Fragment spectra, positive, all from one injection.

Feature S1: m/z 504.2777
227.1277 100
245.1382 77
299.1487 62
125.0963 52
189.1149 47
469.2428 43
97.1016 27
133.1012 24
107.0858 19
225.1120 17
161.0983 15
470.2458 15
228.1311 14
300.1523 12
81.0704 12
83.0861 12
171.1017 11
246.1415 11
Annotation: Neutral losses: H2O + NH3 to 469.2428. By mass alone: 133.1012 C10H13+, 125.0963 C8H13O+, 107.0858 C8H11+, 97.1016 C7H13+, 83.0861 C6H11+, 81.0704 C6H9+. tR 4.2 min.

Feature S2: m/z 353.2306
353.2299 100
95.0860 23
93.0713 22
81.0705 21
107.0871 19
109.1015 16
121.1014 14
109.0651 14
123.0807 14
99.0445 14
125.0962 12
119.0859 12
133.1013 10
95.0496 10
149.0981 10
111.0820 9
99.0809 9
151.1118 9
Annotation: By mass alone: 133.1013 C10H13+, 125.0962 C8H13O+, 123.0807 C8H11O+, 121.1014 C9H13+, 119.0859 C9H11+, 109.1015 C8H13+, 109.0651 C7H9O+, 99.0809 C6H11O+, 99.0445 C5H7O2+, 95.0860 C7H11+, 95.0496 C6H7O+, 81.0705 C6H9+. tR 4.2 min.

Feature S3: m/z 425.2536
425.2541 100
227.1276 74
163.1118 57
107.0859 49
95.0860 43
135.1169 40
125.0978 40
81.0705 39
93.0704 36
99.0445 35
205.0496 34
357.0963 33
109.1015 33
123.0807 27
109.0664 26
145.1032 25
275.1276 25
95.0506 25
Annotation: By mass alone: 135.1169 C10H15+, 123.0807 C8H11O+, 109.1015 C8H13+, 107.0859 C8H11+, 99.0445 C5H7O2+, 95.0860 C7H11+, 93.0704 C7H9+, 81.0705 C6H9+. tR 4.2 min.

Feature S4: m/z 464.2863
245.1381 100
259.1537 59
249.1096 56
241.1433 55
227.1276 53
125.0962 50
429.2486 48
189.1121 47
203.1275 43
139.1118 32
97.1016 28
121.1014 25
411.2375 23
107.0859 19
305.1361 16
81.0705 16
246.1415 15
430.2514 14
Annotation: Best ion formula, uncertain: C22H42NO9+. tR 4.2 min.
Assigned peaks: 429.2486 C22H37O8+ loss of H2O + NH3 | 411.2375 C22H35O7+ loss of 2 H2O + NH3 | 259.1537 C13H23O5+ | 245.1381 C12H21O5+ | 241.1433 C13H21O4+ | 227.1276 C12H19O4+ | 203.1275 C10H19O4+ | 189.1121 C9H17O4+ | 139.1118 C9H15O+ | 125.0962 C8H13O+ | 121.1014 C9H13+ | 107.0859 C8H11+ | 97.1016 C7H13+ | 81.0705 C6H9+

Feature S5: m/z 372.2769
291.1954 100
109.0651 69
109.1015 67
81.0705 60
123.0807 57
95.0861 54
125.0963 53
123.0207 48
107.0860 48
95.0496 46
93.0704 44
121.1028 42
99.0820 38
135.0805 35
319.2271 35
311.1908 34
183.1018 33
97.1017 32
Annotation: By mass alone: 125.0963 C8H13O+, 123.0807 C8H11O+, 109.1015 C8H13+, 109.0651 C7H9O+, 107.0860 C8H11+, 97.1017 C7H13+, 95.0861 C7H11+, 95.0496 C6H7O+, 93.0704 C7H9+, 81.0705 C6H9+. tR 4.2 min.

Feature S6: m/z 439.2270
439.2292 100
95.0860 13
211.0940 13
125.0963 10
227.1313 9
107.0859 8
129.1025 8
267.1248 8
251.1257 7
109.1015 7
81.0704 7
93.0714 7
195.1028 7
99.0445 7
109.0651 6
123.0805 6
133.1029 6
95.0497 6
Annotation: By mass alone: 129.1025 C6H13N2O+, 125.0963 C8H13O+, 109.1015 C8H13+, 109.0651 C7H9O+, 107.0859 C8H11+, 99.0445 C5H7O2+, 95.0860 C7H11+, 95.0497 C6H7O+, 81.0704 C6H9+. tR 4.2 min.

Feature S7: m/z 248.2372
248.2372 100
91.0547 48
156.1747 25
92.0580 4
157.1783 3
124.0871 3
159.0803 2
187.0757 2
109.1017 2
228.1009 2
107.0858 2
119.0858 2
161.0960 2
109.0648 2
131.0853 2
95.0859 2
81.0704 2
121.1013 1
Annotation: Likely formula C17H30N ([M]+, ion C17H30N+). Class: Benzene and substituted derivatives. Confidence 0.71. tR 4.3 min.
Assigned peaks: 248.2372 precursor | 156.1747 C10H22N+ loss of C7H8 | 109.1017 C8H13+ | 91.0547 C7H7+
Ranked candidates for C17H30N [M]+: Benzyl-dimethyl-octylammonium, CCCCCCCC[N+](C)(C)Cc1ccccc1 0.20 | something else 0.80

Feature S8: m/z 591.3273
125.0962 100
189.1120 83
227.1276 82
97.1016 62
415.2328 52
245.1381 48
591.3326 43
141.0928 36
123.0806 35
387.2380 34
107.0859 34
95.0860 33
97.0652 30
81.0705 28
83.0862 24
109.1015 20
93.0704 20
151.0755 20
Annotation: By mass alone: 125.0962 C8H13O+, 123.0806 C8H11O+, 109.1015 C8H13+, 107.0859 C8H11+, 97.1016 C7H13+, 97.0652 C6H9O+, 95.0860 C7H11+, 93.0704 C7H9+, 83.0862 C6H11+, 81.0705 C6H9+. Formula candidates: C31H47N2O9+ 0.26. tR 4.3 min.

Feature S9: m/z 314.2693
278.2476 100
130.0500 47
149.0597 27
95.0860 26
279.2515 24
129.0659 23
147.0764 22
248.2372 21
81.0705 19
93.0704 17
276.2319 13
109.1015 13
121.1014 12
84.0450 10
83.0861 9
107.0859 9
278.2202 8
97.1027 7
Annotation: Likely formula C18H35NO3 ([M+H]+, ion C18H36NO3+). Confidence 0.77. tR 4.2 min.
Assigned peaks: 278.2476 C18H32NO+ loss of 2 H2O | 248.2372 C17H30N+ loss of CH6O3 | 130.0500 C5H8NO3+ | 121.1014 C9H13+ | 109.1015 C8H13+ | 107.0859 C8H11+ | 95.0860 C7H11+ | 93.0704 C7H9+ | 84.0450 C4H6NO+ | 83.0861 C6H11+ | 81.0705 C6H9+

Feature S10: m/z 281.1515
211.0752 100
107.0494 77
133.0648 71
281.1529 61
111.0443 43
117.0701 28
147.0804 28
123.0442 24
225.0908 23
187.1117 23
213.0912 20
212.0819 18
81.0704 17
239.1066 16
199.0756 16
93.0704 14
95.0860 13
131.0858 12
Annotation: Best ion formula, uncertain: C19H21O2+. Confidence 0.71. tR 4.3 min.
Assigned peaks: 281.1529 precursor | 239.1066 C16H15O2+ loss of C3H6 | 225.0908 C15H13O2+ loss of C4H8 | 213.0912 C14H13O2+ loss of C5H8 | 211.0752 C14H11O2+ loss of C5H10 | 199.0756 C13H11O2+ loss of C6H10 | 187.1117 C13H15O+ loss of C6H6O | 147.0804 C10H11O+ | 133.0648 C9H9O+ | 131.0858 C10H11+ | 123.0442 C7H7O2+ | 117.0701 C9H9+ | 111.0443 C6H7O2+ | 107.0494 C7H7O+ | 95.0860 C7H11+ | 93.0704 C7H9+ | 81.0704 C6H9+

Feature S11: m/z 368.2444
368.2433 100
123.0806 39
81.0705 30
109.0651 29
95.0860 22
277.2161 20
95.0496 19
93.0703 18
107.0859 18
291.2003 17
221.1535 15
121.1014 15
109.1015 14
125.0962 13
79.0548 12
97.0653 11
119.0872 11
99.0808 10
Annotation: Best ion formula, uncertain: C20H34NO5+. Confidence 0.80. tR 4.2 min.
Assigned peaks: 368.2433 precursor | 277.2161 C18H29O2+ loss of C2H5NO3 | 221.1535 C14H21O2+ | 125.0962 C8H13O+ | 123.0806 C8H11O+ | 121.1014 C9H13+ | 109.1015 C8H13+ | 109.0651 C7H9O+ | 107.0859 C8H11+ | 99.0808 C6H11O+ | 97.0653 C6H9O+ | 95.0860 C7H11+ | 95.0496 C6H7O+ | 93.0703 C7H9+ | 81.0705 C6H9+ | 79.0548 C6H7+

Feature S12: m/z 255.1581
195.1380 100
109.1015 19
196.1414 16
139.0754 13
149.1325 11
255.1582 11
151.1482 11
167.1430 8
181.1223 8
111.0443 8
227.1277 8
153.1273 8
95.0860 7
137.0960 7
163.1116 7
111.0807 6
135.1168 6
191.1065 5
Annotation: Likely formula C14H22O4 ([M+H]+, ion C14H23O4+). Confidence 0.88. tR 4.2 min.
Assigned peaks: 255.1582 precursor | 227.1277 C12H19O4+ loss of C2H4 | 195.1380 C12H19O2+ loss of C2H4O2 | 191.1065 C12H15O2+ loss of C2H8O2 | 181.1223 C11H17O2+ loss of C3H6O2 | 167.1430 C11H19O+ loss of C3H4O3 | 163.1116 C11H15O+ loss of C3H8O3 | 153.1273 C10H17O+ | 151.1482 C11H19+ | 149.1325 C11H17+ | 139.0754 C8H11O2+ | 137.0960 C9H13O+ | 135.1168 C10H15+ | 111.0807 C7H11O+ | 111.0443 C6H7O2+ | 109.1015 C8H13+ | 95.0860 C7H11+

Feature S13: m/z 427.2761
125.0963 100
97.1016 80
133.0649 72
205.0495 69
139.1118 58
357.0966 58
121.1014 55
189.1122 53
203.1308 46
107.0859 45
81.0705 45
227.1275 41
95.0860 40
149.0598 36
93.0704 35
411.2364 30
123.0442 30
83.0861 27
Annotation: By mass alone: 125.0963 C8H13O+, 123.0442 C7H7O2+, 121.1014 C9H13+, 107.0859 C8H11+, 97.1016 C7H13+, 95.0860 C7H11+, 93.0704 C7H9+, 83.0861 C6H11+, 81.0705 C6H9+. tR 4.2 min.

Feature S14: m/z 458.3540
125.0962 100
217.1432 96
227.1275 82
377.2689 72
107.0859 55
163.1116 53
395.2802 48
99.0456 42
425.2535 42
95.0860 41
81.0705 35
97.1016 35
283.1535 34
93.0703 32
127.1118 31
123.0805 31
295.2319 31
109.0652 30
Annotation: By mass alone: 125.0962 C8H13O+, 123.0805 C8H11O+, 109.0652 C7H9O+, 107.0859 C8H11+, 97.1016 C7H13+, 95.0860 C7H11+, 93.0703 C7H9+, 81.0705 C6H9+. tR 4.2 min.

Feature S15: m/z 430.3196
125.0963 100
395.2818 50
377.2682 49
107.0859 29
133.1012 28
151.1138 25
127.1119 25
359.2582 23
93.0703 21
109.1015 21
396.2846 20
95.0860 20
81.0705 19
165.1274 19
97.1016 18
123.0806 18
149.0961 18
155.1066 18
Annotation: Neutral losses: H2O + NH3 to 395.2818. By mass alone: 133.1012 C10H13+, 127.1119 C8H15O+, 125.0963 C8H13O+, 123.0806 C8H11O+, 109.1015 C8H13+, 107.0859 C8H11+, 97.1016 C7H13+, 95.0860 C7H11+, 93.0703 C7H9+, 81.0705 C6H9+. tR 4.3 min.

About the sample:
Listed for the study as a whole: Homo sapiens, environmental samples
MS platform: Orbitrap (Q-Exactive)
Study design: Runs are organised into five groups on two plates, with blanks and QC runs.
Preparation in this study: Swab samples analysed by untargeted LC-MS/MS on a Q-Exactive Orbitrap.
Material: swab
